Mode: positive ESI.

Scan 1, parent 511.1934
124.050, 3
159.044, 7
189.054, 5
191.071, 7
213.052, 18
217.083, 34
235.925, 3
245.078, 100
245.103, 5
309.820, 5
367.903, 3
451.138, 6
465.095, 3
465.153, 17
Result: Neutral losses: C2H6O to 465.153. Formula candidates: C26H32NaO9+ (score 0.78, explains 78%). The first would be C26H32O9 as [M+Na]+. Under C26H32NaO9+: fragments: 465.153 C24H26NaO8+, 451.138 C23H24NaO8+, 245.103 C11H17O6+, 245.078 C12H14NaO4+, 217.083 C11H14NaO3+, 213.052 C11H10NaO3+, 191.071 C11H11O3+, 159.044 C10H7O2+. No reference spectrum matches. Observed at 370 s.

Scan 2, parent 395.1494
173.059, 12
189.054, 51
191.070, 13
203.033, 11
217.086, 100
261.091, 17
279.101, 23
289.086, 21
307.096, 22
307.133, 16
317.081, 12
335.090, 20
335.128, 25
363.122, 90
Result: Ion formula probably C23H23O6+. Estimated probability 0.70. Observed at 366 s.
Peak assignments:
  363.122 C22H19O5+
  335.128 C21H19O4+
  317.081 C20H13O4+
  307.133 C20H19O3+
  307.096 C19H15O4+
  289.086 C19H13O3+
  261.091 C18H13O2+
  217.086 C13H13O3+
  191.070 C11H11O3+
  189.054 C11H9O3+
  173.059 C11H9O2+

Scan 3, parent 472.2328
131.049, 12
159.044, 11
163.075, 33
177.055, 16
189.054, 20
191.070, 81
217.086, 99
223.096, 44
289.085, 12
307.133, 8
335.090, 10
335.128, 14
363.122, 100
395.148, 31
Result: Fragments with one fitting formula: 131.049 C9H7O+. No formula scored well. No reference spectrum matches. Observed at 367 s.

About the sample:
Source: Stachytarpheta cayennensis
Acquired on: Q Exactive
This injection: material: plant; method: C18 reverse phase, positive mode, Q Exactive; latitude and longitude as deposited: 21.59 N, 157.96 W; extract: methanol-water (4:1)
Dataset: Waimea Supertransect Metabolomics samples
